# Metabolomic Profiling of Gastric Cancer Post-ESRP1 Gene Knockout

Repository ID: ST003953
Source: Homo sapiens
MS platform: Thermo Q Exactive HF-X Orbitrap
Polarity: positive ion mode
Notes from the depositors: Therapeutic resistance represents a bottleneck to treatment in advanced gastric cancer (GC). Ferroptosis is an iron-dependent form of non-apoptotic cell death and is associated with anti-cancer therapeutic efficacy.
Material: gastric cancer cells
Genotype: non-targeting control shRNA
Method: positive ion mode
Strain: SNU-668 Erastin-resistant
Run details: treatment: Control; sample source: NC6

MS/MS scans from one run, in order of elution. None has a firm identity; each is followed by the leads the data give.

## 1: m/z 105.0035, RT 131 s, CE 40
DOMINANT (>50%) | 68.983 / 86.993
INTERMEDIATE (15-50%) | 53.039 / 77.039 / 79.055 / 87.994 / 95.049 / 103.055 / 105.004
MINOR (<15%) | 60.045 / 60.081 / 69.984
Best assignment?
Precursor loses H2O to 86.993, 2 H2O to 68.983.

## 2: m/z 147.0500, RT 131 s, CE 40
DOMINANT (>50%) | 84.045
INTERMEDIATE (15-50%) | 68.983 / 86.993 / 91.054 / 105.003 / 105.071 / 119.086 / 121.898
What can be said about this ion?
Precursor loses C3H6 to 105.003.

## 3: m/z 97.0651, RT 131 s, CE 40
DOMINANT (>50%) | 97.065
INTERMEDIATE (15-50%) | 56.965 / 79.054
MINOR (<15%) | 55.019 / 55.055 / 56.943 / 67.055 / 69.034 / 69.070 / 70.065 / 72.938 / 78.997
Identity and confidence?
Precursor loses H2O to 79.054, CO to 69.070, C2H2O to 55.055, C3H6 to 55.019. Small ions: 79.054 C6H7+, 69.070 C5H9+, 69.034 C4H5O+, 67.055 C5H7+.

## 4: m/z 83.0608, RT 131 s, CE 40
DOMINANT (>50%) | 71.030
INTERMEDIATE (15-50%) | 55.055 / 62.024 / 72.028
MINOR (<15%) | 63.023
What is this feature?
Small ions: 55.055 C4H7+. The spectrum may be mixed.

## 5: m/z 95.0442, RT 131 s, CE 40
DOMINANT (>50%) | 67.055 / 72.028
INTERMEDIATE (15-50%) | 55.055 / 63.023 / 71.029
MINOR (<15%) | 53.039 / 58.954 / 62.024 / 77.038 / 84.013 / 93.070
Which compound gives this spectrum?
Unknown. The spectrum may be mixed.

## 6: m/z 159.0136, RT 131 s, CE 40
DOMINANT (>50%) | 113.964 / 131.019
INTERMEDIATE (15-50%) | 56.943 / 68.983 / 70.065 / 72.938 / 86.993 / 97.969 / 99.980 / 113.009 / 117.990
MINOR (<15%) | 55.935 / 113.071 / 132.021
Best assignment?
Precursor loses CO to 131.019, CH2O2 to 113.009. The spectrum may be mixed.

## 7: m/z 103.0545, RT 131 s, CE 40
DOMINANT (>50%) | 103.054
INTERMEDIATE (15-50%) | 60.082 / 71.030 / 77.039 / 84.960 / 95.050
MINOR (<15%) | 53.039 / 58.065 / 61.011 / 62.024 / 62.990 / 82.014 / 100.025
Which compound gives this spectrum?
Tentative composition C8H7+. Another ion of the same compound would help confirm this. The spectrum may be mixed.

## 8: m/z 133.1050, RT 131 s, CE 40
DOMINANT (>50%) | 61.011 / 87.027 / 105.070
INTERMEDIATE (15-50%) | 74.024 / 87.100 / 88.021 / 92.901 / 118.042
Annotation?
Composition C6H14NO2+; not identified further. The selected precursor is its M+1 isotope peak. The spectrum may be mixed.

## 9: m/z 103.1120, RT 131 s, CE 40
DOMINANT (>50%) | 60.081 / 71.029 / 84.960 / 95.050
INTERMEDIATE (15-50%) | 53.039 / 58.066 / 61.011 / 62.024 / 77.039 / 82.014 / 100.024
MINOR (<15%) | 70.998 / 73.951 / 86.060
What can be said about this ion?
Small ions: 60.081 C3H10N+, 58.066 C3H8N+.

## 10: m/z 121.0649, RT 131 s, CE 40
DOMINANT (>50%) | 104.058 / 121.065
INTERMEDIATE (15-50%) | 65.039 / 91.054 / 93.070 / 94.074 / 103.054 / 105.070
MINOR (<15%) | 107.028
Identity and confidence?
Composition C8H9O+; not identified further. The spectrum may be mixed.

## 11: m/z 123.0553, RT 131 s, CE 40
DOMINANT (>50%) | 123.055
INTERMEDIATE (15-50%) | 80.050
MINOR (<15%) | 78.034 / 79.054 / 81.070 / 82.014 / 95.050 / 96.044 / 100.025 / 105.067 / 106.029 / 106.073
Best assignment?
[M+H]+ of C6H6N2O, probably Nicotinamide, NC(=O)c1cccnc1. Likely class: Pyridines and derivatives.
Peak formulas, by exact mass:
  123.055 C6H7N2O+ (precursor)
  106.029 C6H4NO+
  96.044 C5H6NO+
  80.050 C5H6N+
  78.034 C5H4N+
Structure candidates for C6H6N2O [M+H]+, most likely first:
  Nicotinamide, NC(=O)c1cccnc1 0.71
  not listed 0.29

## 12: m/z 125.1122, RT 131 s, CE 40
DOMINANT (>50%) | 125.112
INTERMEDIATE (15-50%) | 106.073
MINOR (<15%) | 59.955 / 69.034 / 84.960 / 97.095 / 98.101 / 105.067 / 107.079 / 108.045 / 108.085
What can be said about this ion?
Precursor loses HCN to 98.101.

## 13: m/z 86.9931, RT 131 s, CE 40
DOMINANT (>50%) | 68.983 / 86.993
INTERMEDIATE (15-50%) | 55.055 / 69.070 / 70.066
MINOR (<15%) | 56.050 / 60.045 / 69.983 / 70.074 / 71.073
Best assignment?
Precursor loses H2O to 68.983.

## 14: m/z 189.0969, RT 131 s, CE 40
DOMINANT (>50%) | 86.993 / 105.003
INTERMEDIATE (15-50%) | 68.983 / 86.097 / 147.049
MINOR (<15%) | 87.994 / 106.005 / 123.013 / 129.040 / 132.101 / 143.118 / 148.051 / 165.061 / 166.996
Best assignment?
Not annotated.

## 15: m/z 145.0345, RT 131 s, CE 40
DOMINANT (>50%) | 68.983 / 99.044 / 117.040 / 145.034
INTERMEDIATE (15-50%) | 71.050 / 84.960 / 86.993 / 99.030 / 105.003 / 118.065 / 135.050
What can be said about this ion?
Precursor loses CO to 117.040. The spectrum may be mixed.

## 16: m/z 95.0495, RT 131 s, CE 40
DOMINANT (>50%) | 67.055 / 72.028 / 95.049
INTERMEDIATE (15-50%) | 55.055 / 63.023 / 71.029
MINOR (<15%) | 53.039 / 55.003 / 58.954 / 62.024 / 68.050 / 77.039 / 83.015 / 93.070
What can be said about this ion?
Precursor loses CO to 67.055, CH4O to 63.023. Small ions: 77.039 C6H5+, 67.055 C5H7+, 63.023 C5H3+, 55.055 C4H7+, 53.039 C4H5+. The spectrum may be mixed.

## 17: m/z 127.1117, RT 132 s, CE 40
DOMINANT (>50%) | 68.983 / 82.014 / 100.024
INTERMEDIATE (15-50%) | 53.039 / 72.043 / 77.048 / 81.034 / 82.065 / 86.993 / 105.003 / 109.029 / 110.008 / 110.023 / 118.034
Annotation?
Tentative composition C8H15O+. Another ion of the same compound would help confirm this. Some main peaks are unassigned, so the spectrum may be mixed. The spectrum may be mixed.

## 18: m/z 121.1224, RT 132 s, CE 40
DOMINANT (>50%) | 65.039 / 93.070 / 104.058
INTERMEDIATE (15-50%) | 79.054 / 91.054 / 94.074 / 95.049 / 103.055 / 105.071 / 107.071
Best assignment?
No confident match or formula.

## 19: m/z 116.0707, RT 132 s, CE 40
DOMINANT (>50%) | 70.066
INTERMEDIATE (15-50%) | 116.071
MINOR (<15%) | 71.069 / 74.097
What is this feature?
[M+H]+ of C5H9NO2, probably Proline, O=C(O)C1CCCN1. Likely class: Carboxylic acids and derivatives.
Peak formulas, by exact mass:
  116.071 C5H10NO2+ (precursor)
  70.066 C4H8N+ pyrrolinium (proline/pyrrolidine immonium)
Structure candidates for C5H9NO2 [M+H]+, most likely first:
  Proline, O=C(O)C1CCCN1 0.77
  not listed 0.23

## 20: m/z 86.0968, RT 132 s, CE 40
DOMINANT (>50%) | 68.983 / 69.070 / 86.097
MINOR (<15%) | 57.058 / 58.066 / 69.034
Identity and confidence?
Composition C5H12N+; not identified further.

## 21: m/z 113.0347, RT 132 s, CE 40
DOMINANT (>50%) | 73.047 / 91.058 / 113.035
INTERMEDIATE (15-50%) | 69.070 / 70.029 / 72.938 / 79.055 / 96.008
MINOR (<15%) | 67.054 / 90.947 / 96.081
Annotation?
Tentative composition C4H5N2O2+. Some main peaks are unassigned, so the spectrum may be mixed.

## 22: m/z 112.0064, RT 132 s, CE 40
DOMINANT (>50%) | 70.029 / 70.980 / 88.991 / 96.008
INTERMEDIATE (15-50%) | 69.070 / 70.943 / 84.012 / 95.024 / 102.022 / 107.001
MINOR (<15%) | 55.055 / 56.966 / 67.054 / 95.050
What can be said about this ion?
Reads as calcium adduct ion (CaC3H6NO+).

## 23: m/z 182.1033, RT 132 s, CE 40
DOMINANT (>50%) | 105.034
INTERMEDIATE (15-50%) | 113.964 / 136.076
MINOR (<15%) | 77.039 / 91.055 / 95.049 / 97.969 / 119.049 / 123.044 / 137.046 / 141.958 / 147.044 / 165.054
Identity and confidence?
Small ions: 137.046 C5H5N4O+, 136.076 C8H10NO+, 123.044 C7H7O2+. Commonly read as 136.076 (tyrosine immonium), though other structures fit. The spectrum may be mixed.

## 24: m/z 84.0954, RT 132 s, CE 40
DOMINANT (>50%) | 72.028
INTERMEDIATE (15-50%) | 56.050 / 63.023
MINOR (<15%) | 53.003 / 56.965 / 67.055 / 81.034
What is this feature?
No confident match or formula. The spectrum may be mixed.

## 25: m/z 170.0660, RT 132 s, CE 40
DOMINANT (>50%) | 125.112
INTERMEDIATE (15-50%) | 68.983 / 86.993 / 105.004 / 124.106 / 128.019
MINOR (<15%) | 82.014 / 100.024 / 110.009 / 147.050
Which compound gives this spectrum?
Reads as magnesium adduct ion (MgC6H12NO3+). A better scan would help confirm this.

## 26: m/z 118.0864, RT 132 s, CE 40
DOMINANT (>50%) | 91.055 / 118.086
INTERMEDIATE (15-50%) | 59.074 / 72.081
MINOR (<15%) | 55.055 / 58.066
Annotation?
Composition C5H12NO2+; not identified further.

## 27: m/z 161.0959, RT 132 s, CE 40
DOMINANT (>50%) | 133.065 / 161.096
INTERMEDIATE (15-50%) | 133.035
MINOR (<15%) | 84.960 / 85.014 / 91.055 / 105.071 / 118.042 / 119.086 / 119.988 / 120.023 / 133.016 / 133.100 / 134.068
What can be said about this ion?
C11H13O+; most likely C11H12O as [M+H]+. No structure assigned.
Peak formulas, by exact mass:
  161.096 C11H13O+ (precursor)
  133.065 C9H9O+
  119.086 C9H11+
  105.071 C8H9+
  91.055 C7H7+
Structure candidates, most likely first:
  Ethyl 3-phenylpropionate, CCOC(=O)CCc1ccccc1 as [M+H-H2O]+ 0.07
  1-(4-prop-2-enylphenyl)ethanone, C=CCc1ccc(C(C)=O)cc1 as [M+H]+ 0.04
  not listed 0.89

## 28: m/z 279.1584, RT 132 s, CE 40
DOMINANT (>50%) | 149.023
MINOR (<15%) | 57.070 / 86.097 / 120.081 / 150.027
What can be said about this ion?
Tentatively Dibutyl phthalate, CCCCOC(=O)c1ccccc1C(=O)OCCCC or a related isomer (C16H22O4, [M+H]+). Likely class: Benzene and substituted derivatives.
Peak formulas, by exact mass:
  149.023 C8H5O3+
  57.070 C4H9+
Structure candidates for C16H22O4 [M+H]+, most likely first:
  Dibutyl phthalate, CCCCOC(=O)c1ccccc1C(=O)OCCCC 0.67
  Diisobutyl phthalate, CC(C)COC(=O)c1ccccc1C(=O)OCC(C)C 0.09
  not listed 0.24

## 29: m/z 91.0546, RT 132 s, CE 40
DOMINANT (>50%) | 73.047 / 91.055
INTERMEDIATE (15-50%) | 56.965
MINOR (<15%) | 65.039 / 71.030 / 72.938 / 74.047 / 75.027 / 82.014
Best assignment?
Reads as siloxane background ion. The spectrum may be mixed.
